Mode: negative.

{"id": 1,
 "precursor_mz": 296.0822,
 "ions": [[107.0362,3],[134.0471,100,"C5H4N5- (loss of C6H10O3S)"],[187.0636,3],[189.0795,3],[202.0874,3],[296.0830,6,"C11H14N5O3S- (precursor)"]]}
Assignment: Tentatively 5'-methylthioadenosine, CSCC1OC(n2cnc3c(N)ncnc32)C(O)C1O (C11H15N5O3S, [M-H]-). Confidence 0.52. Energy setting: 27.5.
Ranked candidates for C11H15N5O3S [M-H]-: 52% 5'-methylthioadenosine, CSCC1OC(n2cnc3c(N)ncnc32)C(O)C1O; 48% something else

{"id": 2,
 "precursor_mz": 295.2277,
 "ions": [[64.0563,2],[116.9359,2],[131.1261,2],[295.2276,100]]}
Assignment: Tentative composition C18H31O3-. Energy setting: 27.5.

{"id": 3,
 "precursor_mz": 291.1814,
 "ions": [[50.9087,13],[54.0410,11],[54.9952,12],[59.0137,67,"C2H3O2-"],[66.0756,14],[71.0138,63,"C3H3O2-"],[77.1098,14],[83.0136,18,"C4H3O2-"],[85.0294,22,"C4H5O2-"],[101.0244,70,"C4H5O3- (loss of C10H22O3)"],[113.0242,16,"C5H5O3- (loss of C9H22O3)"],[133.0567,14],[161.0453,18,"C6H9O5- (loss of C8H18O)"],[161.1003,100],[189.7806,14],[211.1339,18,"C12H19O3- (loss of C2H8O3)"],[249.1155,15]]}
Assignment: Composition C14H27O6-; not identified further. Confidence 1.00. Energy setting: 27.5.

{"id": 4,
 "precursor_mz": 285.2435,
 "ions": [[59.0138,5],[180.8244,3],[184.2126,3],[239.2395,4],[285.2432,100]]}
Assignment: Composition C17H33O3-; not identified further. Energy setting: 27.5.

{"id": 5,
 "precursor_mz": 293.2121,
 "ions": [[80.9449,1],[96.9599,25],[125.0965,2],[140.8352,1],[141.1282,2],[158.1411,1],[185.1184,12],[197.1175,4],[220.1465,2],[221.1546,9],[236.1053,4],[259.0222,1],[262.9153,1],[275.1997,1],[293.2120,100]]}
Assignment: Composition C18H29O3-; not identified further. Energy setting: 27.5.

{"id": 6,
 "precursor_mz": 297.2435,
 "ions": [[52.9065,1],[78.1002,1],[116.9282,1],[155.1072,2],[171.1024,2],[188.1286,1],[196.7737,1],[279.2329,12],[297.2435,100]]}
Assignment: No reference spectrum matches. Candidate ion formulas, none certain: C18H33O3-, score 0.94. If C18H33O3-: assigned ions: 279.2329 C18H31O2-, 171.1024 C9H15O3-, 155.1072 C9H15O2-. Losses from the precursor: H2O to 279.2329. Energy setting: 27.5.

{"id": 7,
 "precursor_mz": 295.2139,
 "ions": [[129.1144,2],[253.1922,100,"C14H25N2O2- (loss of CH2N2)"],[295.2139,26,"C15H27N4O2- (precursor)"]]}
Assignment: Tentative composition C15H27N4O2-. Confidence 0.59. Energy setting: 27.5.

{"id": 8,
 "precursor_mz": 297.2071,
 "ions": [[57.0344,2,"C3H5O-"],[59.0137,3,"C2H3O2-"],[95.0705,2],[99.0813,3,"C6H11O- (loss of C11H18O3)"],[110.0505,2],[113.0969,4,"C7H13O- (loss of C10H16O3)"],[129.0921,7,"C7H13O2- (loss of C10H16O2)"],[155.1078,3,"C9H15O2- (loss of C8H14O2)"],[167.1078,3,"C10H15O2- (loss of C7H14O2)"],[183.1031,16,"C10H15O3- (loss of C7H14O)"],[185.1187,9,"C10H17O3- (loss of C7H12O)"],[195.1390,5,"C12H19O2- (loss of C5H10O2)"],[197.1181,27,"C11H17O3- (loss of C6H12O)"],[279.1965,13,"C17H27O3- (loss of H2O)"],[297.2074,100,"C17H29O4- (precursor)"]]}
Assignment: A weak lead: FA 17:2;O2, C17H30O4, [M-H]-. Confidence 0.58. Energy setting: 27.5.

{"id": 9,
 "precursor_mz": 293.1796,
 "ions": [[57.0345,11,"C3H5O-"],[59.0137,13,"C2H3O2-"],[59.9609,2],[87.0361,2],[96.9599,74,"HO4S- (loss of C14H28)"],[113.0971,49,"C7H13O- (loss of C7H16O3S)"],[138.1607,2],[139.1126,5,"C9H15O- (loss of C5H14O3S)"],[145.0295,3],[167.1068,3],[177.1275,3],[179.1081,5,"C11H15O2- (loss of C3H14O2S)"],[183.1386,14,"C11H19O2- (loss of C3H10O2S)"],[195.1388,16,"C12H19O2- (loss of C2H10O2S)"],[220.1469,3],[221.1537,9],[223.1328,3],[236.1053,4],[249.2216,4],[275.2019,9],[293.1792,100,"C14H29O4S- (precursor)"]]}
Assignment: Tentative composition C14H29O4S-. The call may need more than this one scan. Confidence 0.62. Energy setting: 27.5.
Ranked candidates for C14H30O4S [M-H]-: 15% Myristyl sulfate, CCCCCCCCCCCCCCOS(=O)(=O)O; 9% sodium-tetradecyl-sulfate, CCCCC(CC)CCC(CC(C)C)OS(=O)(=O)O; 76% something else

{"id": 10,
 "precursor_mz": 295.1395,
 "ions": [[59.0138,100,"C2H3O2-"],[87.0087,8,"C3H3O3-"],[88.0120,2],[101.0244,2],[137.0243,3],[145.0296,2],[147.0450,7,"C9H7O2- (loss of C3H16O6)"],[148.0532,8],[175.0398,12],[205.0504,2],[207.0663,12,"C11H11O4- (loss of CH12O4)"],[235.1183,5,"C10H19O6- (loss of C2H4O2)"],[251.0560,11]]}
Assignment: Ion C12H23O8-, likely [M+CH3COO]- of C10H20O6; structure open. Confidence 0.82. Energy setting: 27.5.

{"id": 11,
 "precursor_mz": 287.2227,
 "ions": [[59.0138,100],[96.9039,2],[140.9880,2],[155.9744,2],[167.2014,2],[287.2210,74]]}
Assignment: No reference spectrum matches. Candidate ion formulas, none certain: C16H31O4-, score 0.76. By mass alone: 59.0138 C2H3O2-. Energy setting: 27.5.

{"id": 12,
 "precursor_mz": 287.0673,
 "ions": [[59.0138,1],[73.0293,1],[87.0086,1],[111.0451,1],[123.0818,1],[132.0461,3,"C8H6NO- (loss of C6H5NO4)"],[144.0453,3,"C9H6NO- (loss of C5H5NO4)"],[154.9986,1],[157.0318,1],[157.0766,1],[160.0768,1],[173.0358,8,"C9H5N2O2- (loss of C5H6O3)"],[178.9510,1],[183.0560,16,"C11H7N2O- (loss of C3H4O4)"],[187.0876,23,"C11H11N2O- (loss of C3O4)"],[201.1034,4],[202.1112,22],[203.1193,1],[215.0460,39,"C11H7N2O3- (loss of C3H4O2)"],[225.0665,1],[229.0718,2],[243.0767,6],[287.0674,100,"C14H11N2O5- (precursor)"]]}
Assignment: Ion C14H11N2O5-, likely [M-H]- of C14H12N2O5; structure open. Confidence 0.82. Energy setting: 27.5.

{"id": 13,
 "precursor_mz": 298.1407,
 "ions": [[59.0138,100,"C2H3O2-"],[88.0403,13,"C3H6NO2-"],[96.9600,8],[146.0823,6,"C6H12NO3- (loss of C7H8N2O2)"],[218.1032,7,"C9H16NO5- (loss of C4H4N2)"]]}
Assignment: Tentative composition C13H20N3O5-. Confidence 0.51. Energy setting: 27.5.

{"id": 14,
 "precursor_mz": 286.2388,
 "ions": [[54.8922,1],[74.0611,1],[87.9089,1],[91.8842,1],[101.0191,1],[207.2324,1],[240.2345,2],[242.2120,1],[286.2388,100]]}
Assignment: Composition C16H32NO3-; not identified further. Energy setting: 27.5.

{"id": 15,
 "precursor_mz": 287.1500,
 "ions": [[59.0136,2],[97.0654,2],[151.1129,17,"C10H15O- (loss of C4H8O5)"],[169.1233,100,"C10H17O2- (loss of C4H6O4)"],[195.1025,3],[213.1126,9],[287.1503,23,"C14H23O6- (precursor)"]]}
Assignment: A weak lead: MG 11:2;O2, C14H24O6, [M-H]-. Confidence 0.66. Energy setting: 27.5.

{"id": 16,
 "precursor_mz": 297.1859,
 "ions": [[60.9076,1],[67.0726,1],[172.8857,1],[191.2435,1],[199.1126,19,"C14H15O- (loss of C6H10O)"],[201.1287,4,"C14H17O- (loss of C6H8O)"],[214.8960,1],[297.1861,100,"C20H25O2- (precursor)"]]}
Assignment: Ion C20H25O2-, likely [M-H]- of C20H26O2; structure open. Confidence 0.76. Energy setting: 27.5.

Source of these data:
Study organism: Selaginella moellendorffii
Instrument: Q Exactive
Data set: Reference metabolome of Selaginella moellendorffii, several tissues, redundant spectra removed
